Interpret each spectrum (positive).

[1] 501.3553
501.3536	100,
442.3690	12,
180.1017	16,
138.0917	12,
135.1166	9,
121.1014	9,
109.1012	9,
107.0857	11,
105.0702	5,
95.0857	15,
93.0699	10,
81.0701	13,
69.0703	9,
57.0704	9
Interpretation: Small ions: 138.0917 C8H12NO+, 109.1012 C8H13+, 107.0857 C8H11+, 105.0702 C8H9+, 95.0857 C7H11+, 93.0699 C7H9+, 81.0701 C6H9+, 69.0703 C5H9+, 57.0704 C4H9+. Eluted at 427 s.

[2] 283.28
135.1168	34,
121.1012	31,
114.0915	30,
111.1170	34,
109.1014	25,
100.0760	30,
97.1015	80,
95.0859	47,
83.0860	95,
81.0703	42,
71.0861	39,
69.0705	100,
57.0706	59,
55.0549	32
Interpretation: Small ions: 83.0860 C6H11+, 81.0703 C6H9+, 71.0861 C5H11+, 69.0705 C5H9+, 57.0706 C4H9+, 55.0549 C4H7+. Eluted at 436 s.

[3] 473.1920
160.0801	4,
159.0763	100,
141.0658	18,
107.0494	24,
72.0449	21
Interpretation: Small ions: 159.0763 C6H11N2O3+, 141.0658 C6H9N2O2+, 107.0494 C7H7O+, 72.0449 C3H6NO+. Eluted at 437 s.

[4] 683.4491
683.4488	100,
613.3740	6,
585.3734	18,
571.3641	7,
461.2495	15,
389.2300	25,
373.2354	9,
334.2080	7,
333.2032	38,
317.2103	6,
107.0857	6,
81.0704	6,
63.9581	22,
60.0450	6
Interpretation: Small ions: 107.0857 C8H11+, 81.0704 C6H9+, 60.0450 C2H6NO+. Eluted at 425 s.

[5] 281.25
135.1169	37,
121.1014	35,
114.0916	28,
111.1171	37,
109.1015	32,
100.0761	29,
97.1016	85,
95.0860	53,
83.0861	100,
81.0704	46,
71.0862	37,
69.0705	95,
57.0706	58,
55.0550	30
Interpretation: Small ions: 83.0861 C6H11+, 81.0704 C6H9+, 71.0862 C5H11+, 69.0705 C5H9+, 57.0706 C4H9+, 55.0550 C4H7+. Eluted at 440 s.

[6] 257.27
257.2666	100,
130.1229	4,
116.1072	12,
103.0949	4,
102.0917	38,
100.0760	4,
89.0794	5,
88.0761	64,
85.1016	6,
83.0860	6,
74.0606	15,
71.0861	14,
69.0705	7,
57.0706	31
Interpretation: Small ions: 57.0706 C4H9+. Eluted at 429 s.

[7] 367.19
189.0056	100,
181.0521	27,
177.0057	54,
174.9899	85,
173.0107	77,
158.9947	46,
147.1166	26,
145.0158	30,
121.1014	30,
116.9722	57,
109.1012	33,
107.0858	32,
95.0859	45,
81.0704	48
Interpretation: Small ions: 147.1166 C11H15+, 109.1012 C8H13+, 107.0858 C8H11+, 95.0859 C7H11+, 81.0704 C6H9+. Eluted at 426 s.

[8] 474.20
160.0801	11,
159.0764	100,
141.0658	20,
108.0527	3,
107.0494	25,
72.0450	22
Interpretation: Small ions: 159.0764 C6H11N2O3+, 141.0658 C6H9N2O2+, 107.0494 C7H7O+, 72.0450 C3H6NO+. Eluted at 438 s.

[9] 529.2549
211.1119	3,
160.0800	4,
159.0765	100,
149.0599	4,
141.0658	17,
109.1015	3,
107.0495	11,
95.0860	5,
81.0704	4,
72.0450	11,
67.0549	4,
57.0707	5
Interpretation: Small ions: 159.0765 C6H11N2O3+, 141.0658 C6H9N2O2+, 107.0495 C7H7O+, 72.0450 C3H6NO+. Eluted at 437 s.

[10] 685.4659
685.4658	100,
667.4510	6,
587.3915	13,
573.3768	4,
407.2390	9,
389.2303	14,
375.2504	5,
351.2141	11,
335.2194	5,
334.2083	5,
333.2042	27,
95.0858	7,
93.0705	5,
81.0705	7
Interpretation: Small ions: 95.0858 C7H11+, 93.0705 C7H9+, 81.0705 C6H9+. Eluted at 441 s.

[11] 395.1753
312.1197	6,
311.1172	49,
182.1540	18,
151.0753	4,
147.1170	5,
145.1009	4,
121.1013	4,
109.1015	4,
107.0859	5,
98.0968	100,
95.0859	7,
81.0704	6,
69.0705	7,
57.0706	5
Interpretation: Small ions: 98.0968 C6H12N+, 95.0859 C7H11+, 81.0704 C6H9+, 69.0705 C5H9+. Eluted at 430 s.

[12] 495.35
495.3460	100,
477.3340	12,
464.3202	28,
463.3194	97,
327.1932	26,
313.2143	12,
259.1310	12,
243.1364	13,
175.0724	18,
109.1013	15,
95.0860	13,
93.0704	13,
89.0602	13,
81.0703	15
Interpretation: Small ions: 109.1013 C8H13+, 95.0860 C7H11+, 93.0704 C7H9+, 89.0602 C4H9O2+, 81.0703 C6H9+. Eluted at 441 s.

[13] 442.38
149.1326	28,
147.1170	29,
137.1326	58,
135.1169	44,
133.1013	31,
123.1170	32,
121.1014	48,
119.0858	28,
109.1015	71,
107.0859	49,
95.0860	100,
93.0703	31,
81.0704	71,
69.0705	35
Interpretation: Small ions: 149.1326 C11H17+, 147.1170 C11H15+, 137.1326 C10H17+, 123.1170 C9H15+, 119.0858 C9H11+, 109.1015 C8H13+, 107.0859 C8H11+, 95.0860 C7H11+, 93.0703 C7H9+, 81.0704 C6H9+, 69.0705 C5H9+. Eluted at 431 s.

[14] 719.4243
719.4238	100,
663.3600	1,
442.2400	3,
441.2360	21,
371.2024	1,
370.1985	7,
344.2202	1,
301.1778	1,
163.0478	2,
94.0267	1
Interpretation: Unassigned. Eluted at 437 s.

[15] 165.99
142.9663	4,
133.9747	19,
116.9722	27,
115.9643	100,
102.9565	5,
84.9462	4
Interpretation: Reads as inorganic or metal-containing ion. Eluted at 428 s.

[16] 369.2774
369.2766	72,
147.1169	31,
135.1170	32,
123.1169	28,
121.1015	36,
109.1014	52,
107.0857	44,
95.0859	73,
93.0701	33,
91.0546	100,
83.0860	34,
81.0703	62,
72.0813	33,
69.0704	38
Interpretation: Small ions: 147.1169 C11H15+, 123.1169 C9H15+, 109.1014 C8H13+, 107.0857 C8H11+, 95.0859 C7H11+, 93.0701 C7H9+, 91.0546 C7H7+, 83.0860 C6H11+, 81.0703 C6H9+, 72.0813 C4H10N+, 69.0704 C5H9+. Often a marker: 91.0546 (benzyl or tropylium); isomers are possible. Eluted at 433 s.

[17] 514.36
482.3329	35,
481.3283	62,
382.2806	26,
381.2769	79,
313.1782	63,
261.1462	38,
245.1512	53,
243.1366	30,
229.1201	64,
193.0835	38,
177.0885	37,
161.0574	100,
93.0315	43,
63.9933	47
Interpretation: Ion formula probably C32H49O5+. The selected precursor is its M+1 isotope peak. Eluted at 441 s.

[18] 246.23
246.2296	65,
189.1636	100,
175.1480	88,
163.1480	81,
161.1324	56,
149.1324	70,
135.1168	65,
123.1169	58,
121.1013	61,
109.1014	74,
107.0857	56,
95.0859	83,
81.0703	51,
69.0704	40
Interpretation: Ion formula probably C18H29+. The selected precursor is its M+1 isotope peak. Eluted at 439 s.

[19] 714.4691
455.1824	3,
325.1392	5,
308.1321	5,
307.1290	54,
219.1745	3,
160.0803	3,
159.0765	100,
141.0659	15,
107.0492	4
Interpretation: Small ions: 159.0765 C6H11N2O3+, 141.0659 C6H9N2O2+. Eluted at 437 s.

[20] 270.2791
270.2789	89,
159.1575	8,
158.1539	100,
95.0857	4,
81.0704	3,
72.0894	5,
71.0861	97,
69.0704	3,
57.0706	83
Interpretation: Small ions: 158.1539 C9H20NO+, 71.0861 C5H11+, 57.0706 C4H9+. Eluted at 435 s.

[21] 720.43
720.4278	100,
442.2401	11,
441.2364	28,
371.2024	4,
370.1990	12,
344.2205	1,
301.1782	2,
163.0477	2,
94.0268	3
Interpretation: [M+Na]+ of C40H60N2O8; a weak lead is Antioxidant 697, CC(C)(C)c1cc(CCC(=O)OCCNC(=O)C(=O)NCCOC(=O)CCc2cc(C(C)(C)C)c(O)c(C(C)(C)C)c2)cc(C(C)(C)C)c1O or something close to it. The selected precursor is its M+1 isotope peak. Eluted at 437 s.

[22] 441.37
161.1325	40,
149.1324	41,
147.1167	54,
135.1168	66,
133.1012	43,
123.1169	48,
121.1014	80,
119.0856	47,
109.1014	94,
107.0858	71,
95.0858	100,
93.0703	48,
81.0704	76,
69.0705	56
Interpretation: Small ions: 161.1325 C12H17+, 149.1324 C11H17+, 147.1167 C11H15+, 123.1169 C9H15+, 119.0856 C9H11+, 109.1014 C8H13+, 107.0858 C8H11+, 95.0858 C7H11+, 93.0703 C7H9+, 81.0704 C6H9+, 69.0705 C5H9+. Eluted at 427 s.

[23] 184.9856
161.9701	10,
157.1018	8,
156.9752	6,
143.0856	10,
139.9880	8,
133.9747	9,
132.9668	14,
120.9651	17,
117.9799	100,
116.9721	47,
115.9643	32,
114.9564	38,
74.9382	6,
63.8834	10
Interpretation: Reads as inorganic or metal-containing ion. Eluted at 433 s.

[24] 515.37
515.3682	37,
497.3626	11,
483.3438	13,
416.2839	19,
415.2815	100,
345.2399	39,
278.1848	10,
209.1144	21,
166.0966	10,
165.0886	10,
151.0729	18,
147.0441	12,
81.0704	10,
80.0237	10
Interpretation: Small ions: 81.0704 C6H9+. Eluted at 428 s.

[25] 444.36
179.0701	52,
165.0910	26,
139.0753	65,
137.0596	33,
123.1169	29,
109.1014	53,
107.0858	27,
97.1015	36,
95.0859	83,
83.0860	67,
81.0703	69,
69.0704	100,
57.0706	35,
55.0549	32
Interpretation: Small ions: 123.1169 C9H15+, 109.1014 C8H13+, 107.0858 C8H11+, 97.1015 C7H13+, 95.0859 C7H11+, 83.0860 C6H11+, 81.0703 C6H9+, 69.0704 C5H9+, 57.0706 C4H9+, 55.0549 C4H7+. Eluted at 427 s.

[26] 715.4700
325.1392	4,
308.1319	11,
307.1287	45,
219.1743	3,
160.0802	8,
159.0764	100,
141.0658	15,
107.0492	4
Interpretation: Tentatively Antioxidant 697, CC(C)(C)c1cc(CCC(=O)OCCNC(=O)C(=O)NCCOC(=O)CCc2cc(C(C)(C)C)c(O)c(C(C)(C)C)c2)cc(C(C)(C)C)c1O (C40H60N2O8, [M+NH4]+). The selected precursor is its M+1 isotope peak. Eluted at 438 s.

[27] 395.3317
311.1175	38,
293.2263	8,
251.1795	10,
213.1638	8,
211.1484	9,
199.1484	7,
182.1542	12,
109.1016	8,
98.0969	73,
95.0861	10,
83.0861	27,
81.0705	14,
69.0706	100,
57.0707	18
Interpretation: Small ions: 109.1016 C8H13+, 98.0969 C6H12N+, 95.0861 C7H11+, 83.0861 C6H11+, 81.0705 C6H9+, 69.0706 C5H9+. Eluted at 442 s.

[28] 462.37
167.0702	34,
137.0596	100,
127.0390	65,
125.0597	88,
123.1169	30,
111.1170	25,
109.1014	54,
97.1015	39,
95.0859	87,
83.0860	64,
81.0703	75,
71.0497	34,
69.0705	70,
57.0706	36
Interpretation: Small ions: 127.0390 C6H7O3+, 125.0597 C7H9O2+, 123.1169 C9H15+, 111.1170 C8H15+, 109.1014 C8H13+, 97.1015 C7H13+, 95.0859 C7H11+, 83.0860 C6H11+, 81.0703 C6H9+, 71.0497 C4H7O+, 69.0705 C5H9+, 57.0706 C4H9+. Eluted at 435 s.

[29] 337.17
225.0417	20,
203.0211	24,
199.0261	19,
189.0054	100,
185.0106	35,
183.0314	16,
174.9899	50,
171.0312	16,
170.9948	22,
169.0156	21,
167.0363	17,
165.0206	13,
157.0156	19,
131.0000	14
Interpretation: Reads as nickel adduct ion (NiC15H35O2S+). Eluted at 440 s.

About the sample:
Species: Euphorbiaceae
Mass spectrometer: Q-Exactive Plus
Study design: A collection of crude ethyl acetate extracts from New Caledonian Euphorbiaceae plant species, profiled by untargeted LC-MS/MS for natural product discovery and molecular networking. Each run is a different plant sample, so there is no designed comparison between conditions.
Preparation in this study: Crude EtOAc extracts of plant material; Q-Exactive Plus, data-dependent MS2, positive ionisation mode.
Extract: ethyl acetate
Material: plant crude extract
Method: Q-Exactive Plus, ddMS2, positive mode
Setting: New Caledonia
Data set: New Caledonian Euphorbiaceae part1
Repository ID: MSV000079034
